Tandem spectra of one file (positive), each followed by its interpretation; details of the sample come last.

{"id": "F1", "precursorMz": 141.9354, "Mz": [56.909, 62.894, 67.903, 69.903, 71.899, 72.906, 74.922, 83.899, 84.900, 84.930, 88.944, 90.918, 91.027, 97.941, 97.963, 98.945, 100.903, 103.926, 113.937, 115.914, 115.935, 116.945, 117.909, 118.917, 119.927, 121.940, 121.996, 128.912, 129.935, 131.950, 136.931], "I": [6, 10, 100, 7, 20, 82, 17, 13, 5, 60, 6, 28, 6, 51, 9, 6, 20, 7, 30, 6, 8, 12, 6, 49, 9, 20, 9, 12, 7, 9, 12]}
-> Likely inorganic or metal-containing ion. Confidence 0.80. tR 748 s.

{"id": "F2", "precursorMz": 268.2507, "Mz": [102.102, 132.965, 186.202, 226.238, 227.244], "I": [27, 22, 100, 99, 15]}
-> Precursor loses C2H2O to 226.238. No confident formula. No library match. tR 686 s.

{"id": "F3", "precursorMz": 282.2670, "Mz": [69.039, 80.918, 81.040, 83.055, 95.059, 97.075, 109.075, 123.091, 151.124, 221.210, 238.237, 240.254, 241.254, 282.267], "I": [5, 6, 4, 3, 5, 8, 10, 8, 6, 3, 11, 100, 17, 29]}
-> Precursor loses C2H2O to 240.254. No confident formula. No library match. tR 731 s.

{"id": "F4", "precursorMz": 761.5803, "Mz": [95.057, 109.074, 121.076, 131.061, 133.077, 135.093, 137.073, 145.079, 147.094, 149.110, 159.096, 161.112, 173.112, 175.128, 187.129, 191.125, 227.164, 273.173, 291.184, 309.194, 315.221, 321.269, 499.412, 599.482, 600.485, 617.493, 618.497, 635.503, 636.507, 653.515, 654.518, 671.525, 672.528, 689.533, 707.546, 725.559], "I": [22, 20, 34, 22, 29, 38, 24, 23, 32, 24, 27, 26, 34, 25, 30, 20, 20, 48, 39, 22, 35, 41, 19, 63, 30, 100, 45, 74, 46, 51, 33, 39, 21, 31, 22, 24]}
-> Precursor loses 2 H2O to 725.559, 3 H2O to 707.546. No confident formula. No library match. tR 239 s.

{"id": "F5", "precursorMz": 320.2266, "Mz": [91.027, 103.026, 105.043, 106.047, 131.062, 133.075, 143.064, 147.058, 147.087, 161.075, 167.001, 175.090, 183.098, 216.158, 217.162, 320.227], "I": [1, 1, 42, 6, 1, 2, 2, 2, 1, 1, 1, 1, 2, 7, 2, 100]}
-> Formula candidates: C19H30NO3+ (score 0.14, explains 48%). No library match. tR 218 s.

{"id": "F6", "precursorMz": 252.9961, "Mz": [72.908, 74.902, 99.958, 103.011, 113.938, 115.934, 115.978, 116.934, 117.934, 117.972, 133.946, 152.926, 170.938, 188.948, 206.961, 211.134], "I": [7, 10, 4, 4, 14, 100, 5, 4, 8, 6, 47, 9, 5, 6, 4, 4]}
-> Likely inorganic or metal-containing ion. Confidence 0.80. tR 16 s.

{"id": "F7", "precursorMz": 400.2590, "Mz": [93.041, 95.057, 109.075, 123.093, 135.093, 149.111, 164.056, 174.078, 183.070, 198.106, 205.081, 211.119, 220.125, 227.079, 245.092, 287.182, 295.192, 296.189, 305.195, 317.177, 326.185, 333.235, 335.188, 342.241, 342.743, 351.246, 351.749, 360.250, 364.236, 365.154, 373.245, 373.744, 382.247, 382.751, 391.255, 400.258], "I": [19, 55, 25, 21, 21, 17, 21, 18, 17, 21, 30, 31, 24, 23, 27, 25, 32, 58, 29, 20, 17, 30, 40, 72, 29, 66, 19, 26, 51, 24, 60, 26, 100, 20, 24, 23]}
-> Precursor loses H2O to 382.247, HCN to 373.245, 2 H2O to 364.236. Formula candidates: C23H34N3O3+ (score 0.25, explains 78%). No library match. tR 239 s.

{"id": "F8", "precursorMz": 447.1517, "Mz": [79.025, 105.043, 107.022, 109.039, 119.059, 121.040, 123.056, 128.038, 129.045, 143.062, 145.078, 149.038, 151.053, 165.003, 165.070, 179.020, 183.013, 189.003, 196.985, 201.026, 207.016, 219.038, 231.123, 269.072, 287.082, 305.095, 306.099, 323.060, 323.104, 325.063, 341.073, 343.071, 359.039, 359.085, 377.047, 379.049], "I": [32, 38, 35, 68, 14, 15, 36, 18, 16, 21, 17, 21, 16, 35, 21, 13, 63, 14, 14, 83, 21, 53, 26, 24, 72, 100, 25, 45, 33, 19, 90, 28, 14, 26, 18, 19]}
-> Formula candidates: C20H23N4O8+ (score 0.12, explains 100%). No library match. tR 206 s.

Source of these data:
Source: Cyanobacteria
Mass spectrometer: maXis
Preparation in this study: Extracts and SPE fractions; UltiMate 3000 UPLC, Kinetex 1.7 um C18 column (50x2.1 mm), maXis Impact HD Q-TOF with ESI, Bruker.
Sample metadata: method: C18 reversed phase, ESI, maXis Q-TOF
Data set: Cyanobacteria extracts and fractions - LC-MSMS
Tags: Cyanobacteria
